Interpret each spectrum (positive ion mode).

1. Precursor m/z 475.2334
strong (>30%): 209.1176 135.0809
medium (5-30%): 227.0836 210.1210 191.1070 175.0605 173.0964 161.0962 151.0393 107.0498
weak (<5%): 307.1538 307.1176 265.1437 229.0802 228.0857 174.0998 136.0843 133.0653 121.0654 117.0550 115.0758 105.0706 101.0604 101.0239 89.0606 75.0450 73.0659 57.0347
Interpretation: Fragments with one fitting formula: 107.0498 C7H7O+. Eluted at 6.9 min.

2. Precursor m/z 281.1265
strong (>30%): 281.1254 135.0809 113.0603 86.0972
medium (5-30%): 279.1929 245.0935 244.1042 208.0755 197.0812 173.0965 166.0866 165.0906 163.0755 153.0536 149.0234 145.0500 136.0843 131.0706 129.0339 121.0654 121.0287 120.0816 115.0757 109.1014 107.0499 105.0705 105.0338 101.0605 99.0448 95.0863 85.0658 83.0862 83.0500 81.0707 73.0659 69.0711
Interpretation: Fragments with one fitting formula: 120.0816 C8H10N+, 115.0757 C6H11O2+, 113.0603 C6H9O2+, 109.1014 C8H13+, 107.0499 C7H7O+, 105.0705 C8H9+, 101.0605 C5H9O2+, 99.0448 C5H7O2+, 95.0863 C7H11+, 86.0972 C5H12N+, 85.0658 C5H9O+, 83.0862 C6H11+, 83.0500 C5H7O+, 81.0707 C6H9+, 73.0659 C4H9O+. Commonly read as 120.0816 (phenylalanine immonium), 86.0972 (leucine or isoleucine immonium), though other structures fit. Eluted at 6.9 min.

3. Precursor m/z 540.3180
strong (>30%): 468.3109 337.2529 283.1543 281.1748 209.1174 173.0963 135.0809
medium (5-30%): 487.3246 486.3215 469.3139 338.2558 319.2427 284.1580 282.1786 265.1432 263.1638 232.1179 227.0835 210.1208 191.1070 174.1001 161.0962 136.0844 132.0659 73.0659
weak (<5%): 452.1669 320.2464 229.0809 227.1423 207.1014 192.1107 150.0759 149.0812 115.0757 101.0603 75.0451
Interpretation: Fragments with one fitting formula: 132.0659 C5H10NO3+, 73.0659 C4H9O+. Eluted at 6.9 min.

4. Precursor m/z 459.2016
strong (>30%): 209.1176 [C12H17O3+] 173.0964 [C12H13O+] 135.0809
medium (5-30%): 367.0787 351.0866 299.0921 [C17H15O5+ (C8H16O3 lost)] 210.1208 191.1071 [C12H15O2+] 174.0999 151.0392 [C8H7O3+] 136.0842 121.0655 117.0552 [C5H9O3+] 115.0758 [C6H11O2+] 107.0498 [C7H7O+] 105.0706 [C8H9+] 101.0605 [C5H9O2+] 73.0658 [C4H9O+]
weak (<5%): 405.0948 395.1132 393.0947 355.0807 353.0658 335.2373 331.1266 327.0884 [C18H15O6+ (C7H16O2 lost)] 315.0870 270.0768 227.0835 191.0347 161.0962 159.1166 [C12H15+] 133.0654 120.0812 89.0605 86.0973
Interpretation: Tentative composition C25H31O8+. Another ion of the same compound would help confirm this. Eluted at 6.9 min.

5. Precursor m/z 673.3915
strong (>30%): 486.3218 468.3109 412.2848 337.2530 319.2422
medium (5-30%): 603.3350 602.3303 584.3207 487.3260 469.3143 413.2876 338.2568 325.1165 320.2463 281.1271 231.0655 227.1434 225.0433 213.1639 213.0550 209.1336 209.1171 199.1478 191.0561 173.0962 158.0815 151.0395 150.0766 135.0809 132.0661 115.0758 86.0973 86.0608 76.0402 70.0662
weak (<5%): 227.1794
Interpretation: Fragments with one fitting formula: 132.0661 C5H10NO3+, 115.0758 C6H11O2+, 86.0973 C5H12N+, 86.0608 C4H8NO+, 76.0402 C2H6NO2+. Eluted at 6.9 min.

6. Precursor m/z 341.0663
strong (>30%): 299.0189
medium (5-30%): 341.0654 [C18H13O7+ precursor] 323.0552 [C18H11O6+ (H2O lost)] 300.0223 297.0757 [C17H13O5+ (CO2 lost)] 269.0805 [C16H13O4+ (C2O3 lost)] 69.0345 [C4H5O+]
weak (<5%): 339.1782 324.0587 301.0248 287.0910 279.0652 241.0856 207.1015 199.0970 181.0859 173.0959 151.0390 139.0758 121.0652 115.0760 111.0446 105.0705 101.0604 98.0607 73.0658
Interpretation: Tentative composition C18H13O7+. Eluted at 6.9 min.

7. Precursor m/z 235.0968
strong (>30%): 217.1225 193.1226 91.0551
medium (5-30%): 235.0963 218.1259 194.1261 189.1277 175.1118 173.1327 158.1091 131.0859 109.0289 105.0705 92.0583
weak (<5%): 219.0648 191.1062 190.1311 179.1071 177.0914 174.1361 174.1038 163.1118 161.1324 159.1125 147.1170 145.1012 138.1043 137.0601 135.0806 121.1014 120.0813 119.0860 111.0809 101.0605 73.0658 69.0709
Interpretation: The ion is C13H15O4+. A better scan would help confirm this. Much of the strong signal is not assigned to this ion. Eluted at 6.9 min.

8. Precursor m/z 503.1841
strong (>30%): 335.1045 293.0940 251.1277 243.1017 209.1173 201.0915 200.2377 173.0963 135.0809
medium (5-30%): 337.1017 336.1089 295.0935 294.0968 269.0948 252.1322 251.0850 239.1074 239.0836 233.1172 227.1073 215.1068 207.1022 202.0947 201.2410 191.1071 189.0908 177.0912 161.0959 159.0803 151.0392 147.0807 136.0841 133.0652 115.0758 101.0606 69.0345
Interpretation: Fragments with one fitting formula: 115.0758 C6H11O2+, 101.0606 C5H9O2+, 69.0345 C4H5O+. Tentative formulas, best first: C25H31N2O7S+, score 0.35. Eluted at 6.9 min.

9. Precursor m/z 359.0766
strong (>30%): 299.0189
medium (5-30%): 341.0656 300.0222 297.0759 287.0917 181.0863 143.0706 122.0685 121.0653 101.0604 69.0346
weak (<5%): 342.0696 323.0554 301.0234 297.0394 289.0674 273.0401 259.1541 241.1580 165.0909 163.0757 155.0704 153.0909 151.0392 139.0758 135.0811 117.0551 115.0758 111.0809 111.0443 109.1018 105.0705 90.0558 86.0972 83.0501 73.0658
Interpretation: Fragments with one fitting formula: 101.0604 C5H9O2+, 69.0346 C4H5O+. Eluted at 6.9 min.

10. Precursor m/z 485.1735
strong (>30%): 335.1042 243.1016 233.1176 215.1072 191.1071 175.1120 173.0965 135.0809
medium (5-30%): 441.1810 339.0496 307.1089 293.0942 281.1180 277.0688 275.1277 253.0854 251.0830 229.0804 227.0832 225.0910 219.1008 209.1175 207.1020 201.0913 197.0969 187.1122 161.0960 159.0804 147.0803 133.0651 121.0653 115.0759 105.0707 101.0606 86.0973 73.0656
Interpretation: Fragments with one fitting formula: 115.0759 C6H11O2+, 105.0707 C8H9+, 101.0606 C5H9O2+, 86.0973 C5H12N+, 73.0656 C4H9O+. Tentative formulas, best first: C25H29N2O6S+, score 0.18. Eluted at 6.9 min.

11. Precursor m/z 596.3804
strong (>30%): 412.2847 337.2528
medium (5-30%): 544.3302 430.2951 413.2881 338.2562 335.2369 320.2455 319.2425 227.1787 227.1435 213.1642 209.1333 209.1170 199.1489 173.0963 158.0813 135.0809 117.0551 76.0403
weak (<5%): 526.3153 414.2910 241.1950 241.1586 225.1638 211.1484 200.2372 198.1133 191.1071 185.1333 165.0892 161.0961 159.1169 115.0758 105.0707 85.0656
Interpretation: Fragments with one fitting formula: 117.0551 C5H9O3+, 76.0403 C2H6NO2+. Eluted at 6.9 min.

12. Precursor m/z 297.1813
strong (>30%): 152.1072 [C9H14NO+ (C6H11NO3 lost)] 86.0972 [C5H12N+]
medium (5-30%): 295.1155 211.1085 [C10H15N2O3+ (C5H10O lost)] 184.0972 [C9H14NO3+ (C6H11NO lost)] 183.1136 [C9H15N2O2+ (C6H10O2 lost)] 181.1343 [C10H17N2O+ (C5H8O3 lost)] 180.1021 [C10H14NO2+ (C5H11NO2 lost)] 156.1022 [C8H14NO2+ (C7H11NO2 lost)] 154.1226 [C9H16NO+ (C6H9NO3 lost)] 153.1384 [C9H17N2+ (C6H8O4 lost)] 153.1108 138.0922 [C8H12NO+ (C7H13NO3 lost)] 113.0602 [C6H9O2+ (C9H16N2O2 lost)] 96.0451 [C5H6NO+] 86.0608 [C4H8NO+] 81.0708 [C6H9+] 72.0818 [C4H10N+] 68.0505 [C4H6N+]
weak (<5%): 243.1017 241.1176 181.0865 170.1181 [C9H16NO2+ (C6H9NO2 lost)] 153.0549 [C8H9O3+ (C7H16N2O lost)] 139.0756 [C8H11O2+ (C7H14N2O2 lost)] 135.1172 135.0808 121.0651 118.0867 109.1016 105.0704 [C8H9+ (C7H16N2O4 lost)] 101.0605 95.0865 83.0500 [C5H7O+] 73.0658 [C4H9O+] 70.0661 [C4H8N+]
Interpretation: Tentative composition C15H25N2O4+. This spectrum alone may not be enough to confirm it. Eluted at 6.9 min.

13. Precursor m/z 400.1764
strong (>30%): 367.0822 354.1703 [C21H24NO4+ (CH2O2 lost)] 336.1595 [C21H22NO3+ (CH2O2 + H2O lost)] 241.1219 [C16H17O2+ (C6H9NO4 lost)] 213.1279 [C15H17O+ (C7H9NO5 lost)] 211.1120 [C15H15O+ (C7H11NO5 lost)] 157.1015 [C12H13+] 151.0393 [C8H7O3+] 135.0811 121.0651 115.0759 [C6H11O2+] 105.0706 [C8H9+] 101.0604 [C5H9O2+] 100.1129 [C6H14N+]
medium (5-30%): 400.1710 381.0598 364.1549 [C22H22NO4+ (2 H2O lost)] 363.0873 337.1620 297.0406 281.1183 [C18H17O3+ (C4H9NO3 lost)] 253.1227 [C17H17O2+ (C5H9NO4 lost)] 239.1066 [C16H15O2+ (C6H11NO4 lost)] 225.1278 [C16H17O+ (C6H9NO5 lost)] 187.1127 [C13H15O+] 185.1333 [C14H17+] 185.0971 [C13H13O+] 183.1181 [C14H15+] 173.0962 [C12H13O+] 163.0756 [C10H11O2+] 129.0555 [C6H9O3+] 117.0554 [C5H9O3+] 111.0448 [C6H7O2+] 105.0377 86.0975 [C5H12N+] 73.0658 [C4H9O+]
Interpretation: Likely formula C22H25NO6 ([M+H]+, ion C22H26NO6+). Eluted at 7.0 min.

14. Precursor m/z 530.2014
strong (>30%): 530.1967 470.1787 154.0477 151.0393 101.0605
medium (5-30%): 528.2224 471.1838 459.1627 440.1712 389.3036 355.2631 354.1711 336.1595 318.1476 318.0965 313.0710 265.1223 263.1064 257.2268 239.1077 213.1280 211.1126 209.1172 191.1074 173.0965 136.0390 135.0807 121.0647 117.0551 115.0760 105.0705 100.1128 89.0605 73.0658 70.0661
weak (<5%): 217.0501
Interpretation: Fragments with one fitting formula: 117.0551 C5H9O3+, 115.0760 C6H11O2+, 105.0705 C8H9+, 101.0605 C5H9O2+, 100.1128 C6H14N+, 89.0605 C4H9O2+, 73.0658 C4H9O+, 70.0661 C4H8N+. Commonly read as 89.0605 (polyethylene glycol unit), though other structures fit. Eluted at 7.0 min.

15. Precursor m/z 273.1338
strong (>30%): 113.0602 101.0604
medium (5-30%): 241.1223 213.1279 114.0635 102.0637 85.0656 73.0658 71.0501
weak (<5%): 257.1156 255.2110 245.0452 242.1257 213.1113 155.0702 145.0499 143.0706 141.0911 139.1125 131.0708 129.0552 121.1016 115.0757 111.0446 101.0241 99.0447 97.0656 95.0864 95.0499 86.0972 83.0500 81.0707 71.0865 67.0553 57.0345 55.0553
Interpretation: Tentative formulas, best first: C13H21O6+, score 0.60; C14H17N4O2+, score 0.11. Top candidate: [M+H]+ of C13H20O6. Assuming C13H21O6+: assigned ions: 131.0708 C6H11O3+, 121.1016 C9H13+, 113.0602 C6H9O2+, 101.0604 C5H9O2+, 101.0241 C4H5O3+, 95.0499 C6H7O+, 85.0656 C5H9O+, 83.0500 C5H7O+, 73.0658 C4H9O+, 71.0501 C4H7O+. Eluted at 7.0 min.

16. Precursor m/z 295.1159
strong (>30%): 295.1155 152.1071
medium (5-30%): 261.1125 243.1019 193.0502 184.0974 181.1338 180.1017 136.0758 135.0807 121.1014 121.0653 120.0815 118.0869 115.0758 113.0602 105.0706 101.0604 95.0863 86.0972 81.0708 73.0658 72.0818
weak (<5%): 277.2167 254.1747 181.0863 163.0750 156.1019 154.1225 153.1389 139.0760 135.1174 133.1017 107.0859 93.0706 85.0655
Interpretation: Fragments with one fitting formula: 135.1174 C10H15+, 133.1017 C10H13+, 121.1014 C9H13+, 120.0815 C8H10N+, 118.0869 C5H12NO2+, 115.0758 C6H11O2+, 113.0602 C6H9O2+, 107.0859 C8H11+, 105.0706 C8H9+, 101.0604 C5H9O2+, 95.0863 C7H11+, 93.0706 C7H9+, 86.0972 C5H12N+, 85.0655 C5H9O+, 81.0708 C6H9+, 73.0658 C4H9O+, 72.0818 C4H10N+. Commonly read as 86.0972 (leucine or isoleucine immonium), though other structures fit. Eluted at 7.0 min.

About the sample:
Source: Fusarium fujikuroi
MS platform: Q Exactive
Study design: Fusarium fujikuroi was grown in high- or low-nitrogen ICI medium, with or without conditioned medium from Ralstonia solanacearum GMI1000 or its ralsolamycin-deficient ΔrmyA mutant. The study asks how the bacterial lipopeptide ralsolamycin changes fungal secondary metabolite production.
Material: culture extract
Treatment: conditioned medium of R. solanacearum GMI1000 (ralsolamycin producer)
Medium: low-nitrogen ICI medium (6 mM NH4NO3)
Project: Fusarium
Tags: Co-Culture 10% ICI 100% ICI
Accession: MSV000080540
